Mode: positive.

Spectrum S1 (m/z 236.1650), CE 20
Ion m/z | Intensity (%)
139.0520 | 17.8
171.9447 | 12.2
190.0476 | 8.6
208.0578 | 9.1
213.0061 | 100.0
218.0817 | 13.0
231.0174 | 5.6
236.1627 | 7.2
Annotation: Composition C14H22NO2+; not identified further. This scan alone may not settle the call.

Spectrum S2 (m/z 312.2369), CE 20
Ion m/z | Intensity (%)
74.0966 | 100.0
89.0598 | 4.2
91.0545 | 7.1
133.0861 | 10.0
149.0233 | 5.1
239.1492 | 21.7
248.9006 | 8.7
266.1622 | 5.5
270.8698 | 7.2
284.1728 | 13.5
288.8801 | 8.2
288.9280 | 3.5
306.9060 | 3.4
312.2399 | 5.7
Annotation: By mass alone: 91.0545 C7H7+, 74.0966 C4H12N+. Formula: undetermined. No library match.

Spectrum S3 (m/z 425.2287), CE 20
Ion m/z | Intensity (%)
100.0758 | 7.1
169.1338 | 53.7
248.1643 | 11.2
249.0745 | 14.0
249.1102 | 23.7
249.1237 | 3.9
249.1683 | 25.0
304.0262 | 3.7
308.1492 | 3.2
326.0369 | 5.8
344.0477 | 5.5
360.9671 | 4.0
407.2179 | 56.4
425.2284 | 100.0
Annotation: Ion formula probably C21H33N2O7+.
Annotated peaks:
- 100.0758 C5H10NO+
- 169.1338 C9H17N2O+
- 248.1643 C15H22NO2+
- 249.1237 C13H17N2O3+
- 308.1492 C16H22NO5+
- 407.2179 C21H31N2O6+ (loss of H2O)
- 425.2284 C21H33N2O7+ precursor

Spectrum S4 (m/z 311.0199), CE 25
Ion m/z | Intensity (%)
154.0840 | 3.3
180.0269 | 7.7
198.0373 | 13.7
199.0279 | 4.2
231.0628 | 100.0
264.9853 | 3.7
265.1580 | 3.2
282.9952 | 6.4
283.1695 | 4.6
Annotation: Losses from the precursor: SO3 to 231.0628. Tentative formulas, best first: C11H12NaO7S+ 0.20. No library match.

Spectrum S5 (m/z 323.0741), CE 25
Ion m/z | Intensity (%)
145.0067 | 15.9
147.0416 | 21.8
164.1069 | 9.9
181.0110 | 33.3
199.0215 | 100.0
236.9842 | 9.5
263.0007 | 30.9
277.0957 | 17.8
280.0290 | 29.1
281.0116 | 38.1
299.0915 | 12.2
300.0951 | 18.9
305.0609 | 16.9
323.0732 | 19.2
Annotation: Ion C13H16NaO8+, likely [M+Na]+ of C13H16O8; structure open.

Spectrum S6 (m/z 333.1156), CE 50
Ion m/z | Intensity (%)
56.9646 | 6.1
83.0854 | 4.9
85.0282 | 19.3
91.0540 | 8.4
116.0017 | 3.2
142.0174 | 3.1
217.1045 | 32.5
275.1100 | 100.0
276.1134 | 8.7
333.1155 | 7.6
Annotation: By mass alone: 91.0540 C7H7+, 85.0282 C4H5O2+. Tentative formulas, best first: C18H21O4S+ 0.37; C12H22NaO9+ 0.17. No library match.

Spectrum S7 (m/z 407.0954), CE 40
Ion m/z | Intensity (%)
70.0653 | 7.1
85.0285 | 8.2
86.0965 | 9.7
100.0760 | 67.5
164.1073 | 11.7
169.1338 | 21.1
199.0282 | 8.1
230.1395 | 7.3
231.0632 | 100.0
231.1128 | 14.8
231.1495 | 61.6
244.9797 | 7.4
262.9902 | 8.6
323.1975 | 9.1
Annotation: Composition C17H20NaO10+; not identified further. This scan alone may not settle the call. Some main peaks are unassigned, so the spectrum may be mixed.

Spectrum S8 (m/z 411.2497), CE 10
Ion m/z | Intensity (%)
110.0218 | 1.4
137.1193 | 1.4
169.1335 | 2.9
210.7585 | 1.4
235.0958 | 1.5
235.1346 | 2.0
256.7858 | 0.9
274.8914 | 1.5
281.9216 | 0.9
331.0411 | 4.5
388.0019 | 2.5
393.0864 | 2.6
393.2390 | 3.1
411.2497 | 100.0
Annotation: Losses from the precursor: H2O to 393.2390. By mass alone: 169.1335 C9H17N2O+. Formula: undetermined. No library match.

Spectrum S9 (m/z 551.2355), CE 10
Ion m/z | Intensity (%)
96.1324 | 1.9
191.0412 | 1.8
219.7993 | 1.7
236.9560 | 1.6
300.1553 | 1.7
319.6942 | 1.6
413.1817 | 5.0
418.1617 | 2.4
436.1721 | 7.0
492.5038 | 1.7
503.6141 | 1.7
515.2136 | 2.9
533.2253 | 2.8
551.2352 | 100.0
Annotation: Ion C25H35N4O10+, likely [M+H]+ of C25H34N4O10; structure open. This scan alone may not settle the call.
Annotated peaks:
- 191.0412 C4H7N4O5+
- 300.1553 C13H22N3O5+
- 418.1617 C20H24N3O7+
- 436.1721 C20H26N3O8+
- 515.2136 C25H31N4O8+ (loss of 2 H2O)
- 533.2253 C25H33N4O9+ (loss of H2O)
- 551.2352 C25H35N4O10+ precursor

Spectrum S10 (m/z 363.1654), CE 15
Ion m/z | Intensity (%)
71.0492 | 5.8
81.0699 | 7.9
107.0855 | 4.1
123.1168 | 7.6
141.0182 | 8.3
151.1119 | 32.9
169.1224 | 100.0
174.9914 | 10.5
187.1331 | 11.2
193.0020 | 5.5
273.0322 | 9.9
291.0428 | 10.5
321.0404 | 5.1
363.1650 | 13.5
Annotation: Ion formula probably C16H27O9+.
Annotated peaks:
- 71.0492 C4H7O+
- 81.0699 C6H9+
- 107.0855 C8H11+
- 123.1168 C9H15+
- 141.0182 C6H5O4+
- 151.1119 C10H15O+
- 169.1224 C10H17O2+
- 187.1331 C10H19O3+
- 363.1650 C16H27O9+ precursor

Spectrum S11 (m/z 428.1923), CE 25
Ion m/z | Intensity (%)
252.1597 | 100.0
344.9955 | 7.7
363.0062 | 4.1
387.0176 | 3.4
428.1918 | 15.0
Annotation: Losses from the precursor: C6H8O6 to 252.1597. Tentative formulas, best first: C20H30NO9+ 0.32. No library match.

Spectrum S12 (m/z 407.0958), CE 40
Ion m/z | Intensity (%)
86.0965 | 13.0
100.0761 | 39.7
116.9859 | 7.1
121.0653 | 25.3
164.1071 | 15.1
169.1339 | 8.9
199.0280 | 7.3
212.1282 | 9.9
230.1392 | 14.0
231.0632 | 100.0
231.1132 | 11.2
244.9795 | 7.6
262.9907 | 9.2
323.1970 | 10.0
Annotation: Losses from the precursor: C6H8O6 to 231.0632. By mass alone: 169.1339 C9H17N2O+, 164.1071 C10H14NO+, 121.0653 C8H9O+, 100.0761 C5H10NO+, 86.0965 C5H12N+. Formula: undetermined. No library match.

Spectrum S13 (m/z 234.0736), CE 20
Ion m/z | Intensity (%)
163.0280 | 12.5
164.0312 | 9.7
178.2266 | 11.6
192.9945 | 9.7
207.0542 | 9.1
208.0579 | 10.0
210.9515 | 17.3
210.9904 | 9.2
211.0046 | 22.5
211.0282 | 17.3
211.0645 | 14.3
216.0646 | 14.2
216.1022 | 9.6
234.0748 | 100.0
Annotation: Formula: undetermined. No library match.

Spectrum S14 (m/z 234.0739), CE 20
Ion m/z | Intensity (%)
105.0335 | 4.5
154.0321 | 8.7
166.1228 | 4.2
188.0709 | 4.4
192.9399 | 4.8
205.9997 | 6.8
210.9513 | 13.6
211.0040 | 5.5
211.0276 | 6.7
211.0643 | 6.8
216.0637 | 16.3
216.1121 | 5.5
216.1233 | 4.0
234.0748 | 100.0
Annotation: Losses from the precursor: H2O to 216.0637. Formula: undetermined. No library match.

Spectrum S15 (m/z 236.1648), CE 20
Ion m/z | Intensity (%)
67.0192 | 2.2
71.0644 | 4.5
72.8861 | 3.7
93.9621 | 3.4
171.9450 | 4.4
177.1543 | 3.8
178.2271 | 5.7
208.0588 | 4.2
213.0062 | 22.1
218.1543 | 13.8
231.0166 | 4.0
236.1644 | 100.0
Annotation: Ion formula probably C14H22NO2+.

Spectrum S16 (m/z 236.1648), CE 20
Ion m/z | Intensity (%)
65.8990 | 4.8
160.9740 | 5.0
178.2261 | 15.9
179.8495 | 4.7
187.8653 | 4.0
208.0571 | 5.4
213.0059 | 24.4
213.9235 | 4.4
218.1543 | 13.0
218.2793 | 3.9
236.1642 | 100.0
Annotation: Ion formula probably C14H22NO2+.

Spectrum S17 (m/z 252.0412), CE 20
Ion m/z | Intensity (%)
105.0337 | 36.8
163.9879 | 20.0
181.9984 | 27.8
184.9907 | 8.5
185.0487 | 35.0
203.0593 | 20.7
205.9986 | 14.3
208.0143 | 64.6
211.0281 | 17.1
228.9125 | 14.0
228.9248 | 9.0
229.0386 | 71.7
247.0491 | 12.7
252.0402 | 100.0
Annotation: Losses from the precursor: C2H6O to 205.9986. Formula: undetermined. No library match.

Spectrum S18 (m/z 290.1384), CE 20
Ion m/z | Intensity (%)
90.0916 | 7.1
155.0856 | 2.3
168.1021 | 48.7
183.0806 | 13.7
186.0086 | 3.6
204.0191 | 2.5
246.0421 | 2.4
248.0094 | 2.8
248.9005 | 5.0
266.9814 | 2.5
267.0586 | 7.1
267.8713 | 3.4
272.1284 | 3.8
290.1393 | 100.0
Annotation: Ion formula probably C16H20NO4+.
Chance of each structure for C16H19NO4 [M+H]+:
- Benzoylecgonine, CN1C2CCC1C(C(=O)O)C(OC(=O)c1ccccc1)C2 32%
- Norcocaine, COC(=O)C1C2CCC(CC1OC(=O)c1ccccc1)N2 15%
- something else 53%
Annotated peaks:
- 90.0916 C4H12NO+
- 155.0856 C12H11+
- 168.1021 C9H14NO2+
- 183.0806 C13H11O+
- 272.1284 C16H18NO3+ (loss of H2O)
- 290.1393 C16H20NO4+ precursor

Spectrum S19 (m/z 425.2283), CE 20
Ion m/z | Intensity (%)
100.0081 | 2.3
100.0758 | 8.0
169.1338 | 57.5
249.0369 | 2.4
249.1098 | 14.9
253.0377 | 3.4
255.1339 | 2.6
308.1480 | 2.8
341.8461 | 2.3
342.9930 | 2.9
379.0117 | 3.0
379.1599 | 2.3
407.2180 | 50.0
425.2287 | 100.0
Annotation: Losses from the precursor: H2O to 407.2180. Tentative formulas, best first: C21H33N2O7+ 0.66. Top candidate: [M+H]+ of C21H32N2O7. Assuming C21H33N2O7+: fragment formulas: 407.2180 C21H31N2O6+, 255.1339 C12H19N2O4+, 169.1338 C9H17N2O+, 100.0758 C5H10NO+. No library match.

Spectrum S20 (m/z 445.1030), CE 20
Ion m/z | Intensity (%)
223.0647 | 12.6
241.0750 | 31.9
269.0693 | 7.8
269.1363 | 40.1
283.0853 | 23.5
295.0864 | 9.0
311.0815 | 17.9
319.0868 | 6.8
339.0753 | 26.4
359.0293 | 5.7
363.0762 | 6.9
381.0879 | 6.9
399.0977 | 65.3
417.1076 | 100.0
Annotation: Losses from the precursor: CO to 417.1076, CH2O2 to 399.0977. Formula: undetermined. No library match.

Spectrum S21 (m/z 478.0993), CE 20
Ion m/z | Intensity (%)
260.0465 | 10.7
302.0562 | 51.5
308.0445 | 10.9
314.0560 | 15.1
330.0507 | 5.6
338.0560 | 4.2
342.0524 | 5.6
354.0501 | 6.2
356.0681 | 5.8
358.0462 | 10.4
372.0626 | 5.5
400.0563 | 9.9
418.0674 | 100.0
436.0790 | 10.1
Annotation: Reads as iron adduct ion (FeC17H28NO11+).

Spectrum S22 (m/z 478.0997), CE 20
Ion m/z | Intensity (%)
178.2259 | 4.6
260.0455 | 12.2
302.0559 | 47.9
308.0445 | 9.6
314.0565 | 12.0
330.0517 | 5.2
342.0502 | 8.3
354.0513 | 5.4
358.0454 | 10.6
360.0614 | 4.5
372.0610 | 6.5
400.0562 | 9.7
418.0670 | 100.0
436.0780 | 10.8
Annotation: Reads as iron adduct ion (FeC17H28NO11+).

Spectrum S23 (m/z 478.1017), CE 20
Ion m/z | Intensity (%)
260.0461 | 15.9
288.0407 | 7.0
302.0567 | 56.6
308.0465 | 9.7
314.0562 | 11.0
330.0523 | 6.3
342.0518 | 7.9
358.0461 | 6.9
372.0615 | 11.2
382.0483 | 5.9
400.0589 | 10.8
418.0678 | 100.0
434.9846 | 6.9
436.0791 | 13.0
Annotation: Reads as iron adduct ion (FeC17H28NO11+).

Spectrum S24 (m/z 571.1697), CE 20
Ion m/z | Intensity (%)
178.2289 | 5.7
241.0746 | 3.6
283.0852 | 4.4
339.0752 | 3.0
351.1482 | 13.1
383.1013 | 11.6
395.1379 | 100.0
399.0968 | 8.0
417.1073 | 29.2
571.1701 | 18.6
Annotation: Losses from the precursor: C6H8O6 to 395.1379. Tentative formulas, best first: C29H28N2NaO9+ 0.20. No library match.

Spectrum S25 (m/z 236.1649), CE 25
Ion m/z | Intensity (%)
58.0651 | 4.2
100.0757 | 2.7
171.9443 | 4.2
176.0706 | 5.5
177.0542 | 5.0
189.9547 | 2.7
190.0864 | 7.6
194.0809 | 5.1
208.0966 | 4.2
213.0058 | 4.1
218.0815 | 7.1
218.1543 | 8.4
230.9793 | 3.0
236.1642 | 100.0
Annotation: Composition C14H22NO2+; not identified further.

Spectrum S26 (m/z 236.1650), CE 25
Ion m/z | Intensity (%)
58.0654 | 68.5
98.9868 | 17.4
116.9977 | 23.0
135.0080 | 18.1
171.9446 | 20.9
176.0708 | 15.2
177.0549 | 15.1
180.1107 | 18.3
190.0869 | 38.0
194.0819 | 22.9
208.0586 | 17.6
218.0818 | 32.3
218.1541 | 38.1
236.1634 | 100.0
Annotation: Composition C14H22NO2+; not identified further.

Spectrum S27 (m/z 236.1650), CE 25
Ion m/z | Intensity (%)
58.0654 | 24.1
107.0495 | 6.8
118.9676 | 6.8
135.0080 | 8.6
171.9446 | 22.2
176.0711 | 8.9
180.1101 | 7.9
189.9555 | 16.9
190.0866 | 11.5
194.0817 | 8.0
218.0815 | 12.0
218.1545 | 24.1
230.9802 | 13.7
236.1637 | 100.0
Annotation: Composition C14H22NO2+; not identified further.

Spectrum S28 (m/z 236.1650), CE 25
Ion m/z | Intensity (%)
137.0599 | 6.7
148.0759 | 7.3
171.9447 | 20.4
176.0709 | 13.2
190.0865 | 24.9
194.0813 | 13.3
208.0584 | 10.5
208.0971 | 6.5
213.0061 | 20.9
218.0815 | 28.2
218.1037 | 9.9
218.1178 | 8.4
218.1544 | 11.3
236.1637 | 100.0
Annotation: Ion formula probably C14H22NO2+.

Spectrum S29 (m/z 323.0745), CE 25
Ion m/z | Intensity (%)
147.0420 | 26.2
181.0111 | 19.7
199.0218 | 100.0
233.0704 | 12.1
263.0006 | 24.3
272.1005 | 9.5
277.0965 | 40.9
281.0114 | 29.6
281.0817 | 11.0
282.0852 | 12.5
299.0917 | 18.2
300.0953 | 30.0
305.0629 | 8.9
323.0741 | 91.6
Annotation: Ion C13H16NaO8+, likely [M+Na]+ of C13H16O8; structure open.

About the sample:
Source given for the study: Homo sapiens
Title: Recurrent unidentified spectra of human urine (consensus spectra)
